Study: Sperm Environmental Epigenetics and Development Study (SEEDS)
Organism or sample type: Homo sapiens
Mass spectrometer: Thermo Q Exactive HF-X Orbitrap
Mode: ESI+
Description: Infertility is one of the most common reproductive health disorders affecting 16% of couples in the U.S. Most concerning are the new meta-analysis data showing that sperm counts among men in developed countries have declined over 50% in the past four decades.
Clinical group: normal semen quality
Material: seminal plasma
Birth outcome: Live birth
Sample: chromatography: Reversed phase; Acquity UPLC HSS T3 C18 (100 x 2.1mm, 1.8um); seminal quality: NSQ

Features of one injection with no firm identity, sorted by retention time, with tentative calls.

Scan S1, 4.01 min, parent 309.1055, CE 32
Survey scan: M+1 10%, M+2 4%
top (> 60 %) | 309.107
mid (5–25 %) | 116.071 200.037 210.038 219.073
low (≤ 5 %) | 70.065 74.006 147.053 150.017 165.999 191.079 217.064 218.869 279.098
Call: Ion formula probably C12H18N2NaO6+.
Assigned peaks: 70.065 C4H8N+; 116.071 C5H10NO2+; 147.053 C6H8N2NaO+; 150.017 C5H5NNaO3+; 165.999 C4H3N2NaO4+•; 191.079 C8H12N2NaO2+; 210.038 C7H9NNaO5+ loss of C5H9NO; 309.107 C12H18N2NaO6+ precursor

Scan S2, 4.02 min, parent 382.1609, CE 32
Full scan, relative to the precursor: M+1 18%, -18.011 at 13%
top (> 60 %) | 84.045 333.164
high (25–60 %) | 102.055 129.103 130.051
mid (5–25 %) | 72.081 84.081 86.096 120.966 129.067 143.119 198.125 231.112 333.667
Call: The ion is C17H24N3O7+. Class: Polypeptides. A better scan would help confirm this.
Assigned peaks: 72.081 C4H10N+; 84.045 C4H6NO+; 84.081 C5H10N+; 86.096 C5H12N+; 102.055 C4H8NO2+; 129.103 C6H13N2O+; 130.051 C5H8NO3+; 143.119 C7H15N2O+; 231.112 C13H15N2O2+

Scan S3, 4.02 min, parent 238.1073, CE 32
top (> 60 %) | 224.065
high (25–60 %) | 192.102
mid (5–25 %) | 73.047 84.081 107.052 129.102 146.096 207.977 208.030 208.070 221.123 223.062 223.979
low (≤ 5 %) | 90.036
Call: Tentatively 1-carboxyethylphenylalanine, CC(NC(Cc1ccccc1)C(=O)O)C(=O)O (C12H15NO4, [M+H]+). The spectrum may be mixed.

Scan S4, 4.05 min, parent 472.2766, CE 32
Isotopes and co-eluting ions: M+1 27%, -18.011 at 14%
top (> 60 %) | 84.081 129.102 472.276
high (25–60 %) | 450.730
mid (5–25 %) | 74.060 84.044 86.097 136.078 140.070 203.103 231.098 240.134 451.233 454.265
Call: Ion formula probably C21H38N5O7+.
Assigned peaks: 74.060 C3H8NO+; 84.044 C4H6NO+; 84.081 C5H10N+; 86.097 C5H12N+; 129.102 C6H13N2O+; 140.070 C7H10NO2+; 203.103 C8H15N2O4+; 231.098 C9H15N2O5+; 240.134 C11H18N3O3+; 454.265 C21H36N5O6+ loss of H2O; 472.276 C21H38N5O7+ precursor

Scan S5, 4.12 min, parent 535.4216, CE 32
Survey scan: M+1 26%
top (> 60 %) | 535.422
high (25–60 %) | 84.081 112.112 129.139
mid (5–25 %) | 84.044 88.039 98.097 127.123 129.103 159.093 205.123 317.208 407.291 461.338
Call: Ion formula probably C30H55N4O4+.
Assigned peaks: 84.044 C4H6NO+; 84.081 C5H10N+; 88.039 C3H6NO2+; 98.097 C6H12N+; 112.112 C7H14N+; 127.123 C7H15N2+; 129.103 C6H13N2O+; 129.139 C7H17N2+; 205.123 C13H17O2+; 407.291 C23H39N2O4+; 461.338 C27H45N2O4+ loss of C3H10N2; 535.422 C30H55N4O4+ precursor

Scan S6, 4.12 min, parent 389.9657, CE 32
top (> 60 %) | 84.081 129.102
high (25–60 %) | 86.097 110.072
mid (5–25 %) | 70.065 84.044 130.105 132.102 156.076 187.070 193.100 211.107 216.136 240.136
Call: Small ions: 156.076 C6H10N3O2+, 132.102 C6H14NO2+, 129.102 C6H13N2O+, 110.072 C5H8N3+, 86.097 C5H12N+, 84.081 C5H10N+, 84.044 C4H6NO+, 70.065 C4H8N+. Often a marker: 110.072 (histidine immonium), 86.097 (leucine or isoleucine immonium), 84.081 (lysine or pipecolate immonium); isomers are possible. The spectrum may be mixed.

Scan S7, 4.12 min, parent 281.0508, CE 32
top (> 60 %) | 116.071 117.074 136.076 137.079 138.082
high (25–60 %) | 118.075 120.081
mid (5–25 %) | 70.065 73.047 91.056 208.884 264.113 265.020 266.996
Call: Reads as siloxane background ion. A better scan would help confirm this. The spectrum may be mixed.

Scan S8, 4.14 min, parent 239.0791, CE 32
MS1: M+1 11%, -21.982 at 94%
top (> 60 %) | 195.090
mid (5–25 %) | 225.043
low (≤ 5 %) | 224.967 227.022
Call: Ion C12H12N2NaO2+, likely [M+Na]+ of C12H12N2O2; structure open. This ion alone may not settle the call.
Assigned peaks: 195.090 C11H12N2Na+ loss of CO2

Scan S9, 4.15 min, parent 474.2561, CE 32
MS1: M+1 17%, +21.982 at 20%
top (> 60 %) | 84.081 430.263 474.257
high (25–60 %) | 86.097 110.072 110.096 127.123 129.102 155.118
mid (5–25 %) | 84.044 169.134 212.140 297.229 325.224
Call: Ion formula probably C20H36N5O8+. This spectrum alone may not be enough to confirm it.
Assigned peaks: 84.044 C4H6NO+; 84.081 C5H10N+; 86.097 C5H12N+; 110.072 C5H8N3+; 110.096 C7H12N+; 127.123 C7H15N2+; 129.102 C6H13N2O+; 155.118 C8H15N2O+; 169.134 C9H17N2O+; 212.140 C10H18N3O2+; 297.229 C15H29N4O2+; 325.224 C16H29N4O3+; 474.257 C20H36N5O8+ precursor

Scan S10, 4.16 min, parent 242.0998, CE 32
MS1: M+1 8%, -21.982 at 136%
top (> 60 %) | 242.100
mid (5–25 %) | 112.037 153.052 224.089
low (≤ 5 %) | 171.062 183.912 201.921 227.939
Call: Likely pantothenic acid, CC(C)(CO)C(O)C(=O)NCCC(=O)O (C9H17NO5, [M+Na]+).
Assigned peaks: 112.037 C3H7NNaO2+; 153.052 C6H10NaO3+ loss of C3H7NO2; 171.062 C6H12NaO4+ loss of C3H5NO; 224.089 C9H15NNaO4+ loss of H2O; 242.100 C9H17NNaO5+ precursor
Structure candidates for C9H17NO5 [M+Na]+, most likely first: pantothenic acid, CC(C)(CO)C(O)C(=O)NCCC(=O)O, p=83%; not listed, p=17%

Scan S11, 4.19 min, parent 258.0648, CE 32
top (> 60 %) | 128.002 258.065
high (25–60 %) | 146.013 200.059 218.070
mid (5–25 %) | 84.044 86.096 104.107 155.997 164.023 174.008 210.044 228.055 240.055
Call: Probably not a sample metabolite as such: calcium adduct ion, CaC9H16NO5+. The spectrum may be mixed.

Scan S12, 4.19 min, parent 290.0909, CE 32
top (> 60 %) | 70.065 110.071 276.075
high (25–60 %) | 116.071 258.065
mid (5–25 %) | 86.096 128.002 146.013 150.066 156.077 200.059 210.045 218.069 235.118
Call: Neutral losses: CH4O to 258.065. Small ions: 156.077 C6H10N3O2+, 116.071 C5H10NO2+, 110.071 C5H8N3+, 86.096 C5H12N+, 70.065 C4H8N+. Often a marker: 110.071 (histidine immonium), 70.065 (proline immonium); isomers are possible. The spectrum may be mixed.

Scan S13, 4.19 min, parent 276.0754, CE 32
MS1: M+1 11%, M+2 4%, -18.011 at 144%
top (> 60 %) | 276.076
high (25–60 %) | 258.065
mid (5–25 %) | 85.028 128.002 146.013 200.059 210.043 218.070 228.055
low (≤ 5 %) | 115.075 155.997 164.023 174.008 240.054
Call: Reads as metal adduct ion.

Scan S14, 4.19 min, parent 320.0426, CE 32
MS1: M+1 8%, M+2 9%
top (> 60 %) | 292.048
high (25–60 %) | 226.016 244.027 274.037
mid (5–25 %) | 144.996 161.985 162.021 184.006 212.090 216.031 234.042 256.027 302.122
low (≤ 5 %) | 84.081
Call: Probably not a sample metabolite as such: iron adduct ion, FeC11H17N2O4Na+.

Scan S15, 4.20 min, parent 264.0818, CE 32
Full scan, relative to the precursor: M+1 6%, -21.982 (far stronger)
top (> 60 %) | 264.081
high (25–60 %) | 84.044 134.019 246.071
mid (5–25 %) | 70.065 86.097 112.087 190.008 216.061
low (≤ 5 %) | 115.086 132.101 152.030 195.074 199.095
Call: Neutral losses: H2O to 246.071. Small ions: 112.087 C5H10N3+, 84.044 C4H6NO+, 70.065 C4H8N+. Often a marker: 84.044 (glutamate or glutamine fragment), 70.065 (proline immonium); isomers are possible.

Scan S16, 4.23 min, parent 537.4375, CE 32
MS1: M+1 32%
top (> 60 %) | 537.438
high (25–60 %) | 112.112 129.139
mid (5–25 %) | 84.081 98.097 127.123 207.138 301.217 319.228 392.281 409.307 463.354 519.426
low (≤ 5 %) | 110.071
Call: Ranked ion formulas (unconfirmed): C30H57N4O4+, score 0.39. Neutral losses: H2O to 519.426. Small ions: 129.139 C7H17N2+, 127.123 C7H15N2+, 112.112 C7H14N+, 110.071 C5H8N3+, 98.097 C6H12N+, 84.081 C5H10N+. Often a marker: 84.081 (lysine or pipecolate immonium); isomers are possible.

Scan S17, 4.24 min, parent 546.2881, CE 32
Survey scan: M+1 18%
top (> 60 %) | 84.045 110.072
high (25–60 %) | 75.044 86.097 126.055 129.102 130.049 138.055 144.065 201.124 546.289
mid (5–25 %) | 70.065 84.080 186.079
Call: Ion C22H40N7O9+, likely [M+H]+ of C22H39N7O9; structure open. A better scan would help confirm this.
Assigned peaks: 70.065 C4H8N+; 75.044 C3H7O2+; 84.045 C4H6NO+; 84.080 C5H10N+; 86.097 C5H12N+; 110.072 C5H8N3+; 126.055 C6H8NO2+; 129.102 C6H13N2O+; 130.049 C5H8NO3+; 138.055 C7H8NO2+; 144.065 C6H10NO3+; 186.079 C11H10N2O+•; 201.124 C9H17N2O3+; 546.289 C22H40N7O9+ precursor

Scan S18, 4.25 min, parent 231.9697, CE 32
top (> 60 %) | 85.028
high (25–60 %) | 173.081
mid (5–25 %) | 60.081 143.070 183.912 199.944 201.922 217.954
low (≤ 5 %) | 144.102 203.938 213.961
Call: Reads as inorganic or metal-containing ion. A better scan would help confirm this. The spectrum may be mixed.

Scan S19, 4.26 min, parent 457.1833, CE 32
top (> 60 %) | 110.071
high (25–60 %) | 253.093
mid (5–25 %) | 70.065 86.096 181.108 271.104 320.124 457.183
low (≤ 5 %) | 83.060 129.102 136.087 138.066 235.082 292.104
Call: Likely NC(Cc1cnc[nH]1)C(=O)NC(CC(=O)O)C(=O)NC(Cc1c[nH]c2ccccc12)C(=O)O or a close isomer (C21H24N6O6, [M+H]+). Class: Polypeptides. The spectrum may be mixed.
Assigned peaks: 70.065 C4H8N+; 86.096 C5H12N+; 110.071 C5H8N3+; 136.087 C7H10N3+; 138.066 C6H8N3O+; 181.108 C8H13N4O+; 253.093 C10H13N4O4+; 271.104 C10H15N4O5+; 320.124 C15H18N3O5+; 457.183 C21H25N6O6+ precursor
Structure candidates for C21H24N6O6 [M+H]+, most likely first: NC(Cc1cnc[nH]1)C(=O)NC(CC(=O)O)C(=O)NC(Cc1c[nH]c2ccccc12)C(=O)O, p=74%; not listed, p=26%

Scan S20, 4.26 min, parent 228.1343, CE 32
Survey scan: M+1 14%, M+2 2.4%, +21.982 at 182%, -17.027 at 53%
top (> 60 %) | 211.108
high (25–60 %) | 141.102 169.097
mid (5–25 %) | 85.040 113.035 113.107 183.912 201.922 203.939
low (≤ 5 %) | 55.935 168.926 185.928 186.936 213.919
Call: Ion formula probably C10H18N3O3+. This spectrum alone may not be enough to confirm it.
Assigned peaks: 85.040 C3H5N2O+; 113.035 C4H5N2O2+; 113.107 C6H13N2+; 141.102 C7H13N2O+ loss of C3H5NO2; 169.097 C8H13N2O2+ loss of C2H5NO; 211.108 C10H15N2O3+ loss of NH3
Structure candidates for C10H17N3O3 [M+H]+, most likely first: Cordycedipeptide A, CCC(C)C1NC(=O)C(CC(N)=O)NC1=O, p=28%; CC(C)CC1NC(=O)C(CC(N)=O)NC1=O, p=15%; not listed, p=57%

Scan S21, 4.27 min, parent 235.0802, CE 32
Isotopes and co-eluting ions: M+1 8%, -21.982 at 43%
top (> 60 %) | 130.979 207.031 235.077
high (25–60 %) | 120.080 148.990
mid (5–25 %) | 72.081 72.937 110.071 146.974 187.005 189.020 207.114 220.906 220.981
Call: Small ions: 110.071 C5H8N3+, 72.081 C4H10N+.

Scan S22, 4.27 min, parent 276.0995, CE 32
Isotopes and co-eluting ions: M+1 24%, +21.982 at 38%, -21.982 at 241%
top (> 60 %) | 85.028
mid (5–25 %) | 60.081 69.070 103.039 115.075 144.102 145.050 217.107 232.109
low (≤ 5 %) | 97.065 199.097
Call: Small ions: 145.050 C6H9O4+, 144.102 C7H14NO2+, 115.075 C6H11O2+, 103.039 C4H7O3+, 85.028 C4H5O2+, 69.070 C5H9+, 60.081 C3H10N+. Often a marker: 85.028 (the acylcarnitine marker); isomers are possible.

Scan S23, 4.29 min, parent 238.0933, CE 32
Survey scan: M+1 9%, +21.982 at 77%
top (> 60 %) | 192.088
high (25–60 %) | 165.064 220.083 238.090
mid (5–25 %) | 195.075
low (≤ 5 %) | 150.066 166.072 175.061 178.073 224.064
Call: Neutral losses: H2O to 220.083, CH2O2 to 192.088.

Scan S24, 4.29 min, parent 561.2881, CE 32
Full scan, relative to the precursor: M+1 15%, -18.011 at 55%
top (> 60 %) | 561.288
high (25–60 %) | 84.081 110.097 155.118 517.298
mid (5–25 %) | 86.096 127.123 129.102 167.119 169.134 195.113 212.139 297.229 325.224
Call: Ranked ion formulas (unconfirmed): C23H41N6O10+, score 0.21. Neutral losses: CO2 to 517.298. Small ions: 169.134 C9H17N2O+, 167.119 C9H15N2O+, 155.118 C8H15N2O+, 129.102 C6H13N2O+, 127.123 C7H15N2+, 110.097 C7H12N+, 86.096 C5H12N+, 84.081 C5H10N+. Often a marker: 86.096 (leucine or isoleucine immonium), 84.081 (lysine or pipecolate immonium); isomers are possible.

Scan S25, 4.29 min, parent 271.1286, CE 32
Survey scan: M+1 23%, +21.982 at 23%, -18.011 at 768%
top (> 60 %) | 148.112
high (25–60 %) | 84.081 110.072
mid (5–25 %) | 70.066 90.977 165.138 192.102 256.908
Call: Ion formula probably C12H19N2O5+. This ion alone may not settle the call.
Assigned peaks: 70.066 C4H8N+; 84.081 C5H10N+; 148.112 C10H14N+; 165.138 C10H17N2+; 192.102 C11H14NO2+ loss of CH5NO3

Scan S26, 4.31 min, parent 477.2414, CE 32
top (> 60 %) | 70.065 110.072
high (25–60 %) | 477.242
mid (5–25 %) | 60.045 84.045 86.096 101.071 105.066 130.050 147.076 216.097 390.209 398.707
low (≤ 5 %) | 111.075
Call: Ion formula probably C17H33N8O8+. The spectrum may be mixed.
Assigned peaks: 60.045 C2H6NO+; 70.065 C4H8N+; 84.045 C4H6NO+; 86.096 C5H12N+; 101.071 C4H9N2O+; 105.066 C3H9N2O2+; 110.072 C5H8N3+; 130.050 C5H8NO3+; 147.076 C5H11N2O3+; 216.097 C8H14N3O4+; 390.209 C14H28N7O6+ loss of C3H5NO2; 477.242 C17H33N8O8+ precursor
Structure candidates for C17H32N8O8 [M+H]+, most likely first: N=C(N)NCCCC(NC(=O)C(CCC(N)=O)NC(=O)C(N)CO)C(=O)NC(CO)C(=O)O (in silico), p=13%; not listed, p=87%

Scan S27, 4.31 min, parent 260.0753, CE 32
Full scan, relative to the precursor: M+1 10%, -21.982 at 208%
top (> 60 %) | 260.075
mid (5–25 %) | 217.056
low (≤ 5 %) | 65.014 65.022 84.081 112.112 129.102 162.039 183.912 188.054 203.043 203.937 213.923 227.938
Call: Tentatively Sepiapterin, CC(O)C(=O)C1=Nc2c([nH]c(N)nc2=O)NC1 (C9H11N5O3, [M+Na]+). Class: Pteridines and derivatives. This ion alone may not settle the call.
Assigned peaks: 65.014 C3HN2+; 84.081 C5H10N+; 188.054 C6H7N5NaO+ loss of C3H4O2; 203.043 C8H8N2NaO3+ loss of CH3N3; 217.056 C7H8N5NaO2+•; 260.075 C9H11N5NaO3+ precursor

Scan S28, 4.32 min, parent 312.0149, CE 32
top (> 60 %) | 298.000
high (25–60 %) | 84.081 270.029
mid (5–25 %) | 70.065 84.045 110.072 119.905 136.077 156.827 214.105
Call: Ranked ion formulas (unconfirmed): C16H10NO2S2+, score 0.33. Small ions: 84.081 C5H10N+, 84.045 C4H6NO+, 70.065 C4H8N+. Often a marker: 84.081 (lysine or pipecolate immonium), 84.045 (glutamate or glutamine fragment), 70.065 (proline immonium); isomers are possible.

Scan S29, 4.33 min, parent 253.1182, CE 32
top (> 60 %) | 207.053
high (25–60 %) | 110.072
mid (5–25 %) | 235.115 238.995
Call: Tentatively Ser-phe, NC(CO)C(=O)NC(Cc1ccccc1)C(=O)O or a related isomer (C12H16N2O4, [M+H]+). Class: Carboxylic acids and derivatives. A better scan would help confirm this.
Assigned peaks: 207.053 C10H9NO4+•
Structure candidates for C12H16N2O4 [M+H]+, most likely first: Ser-phe, NC(CO)C(=O)NC(Cc1ccccc1)C(=O)O, p=53%; not listed, p=47%
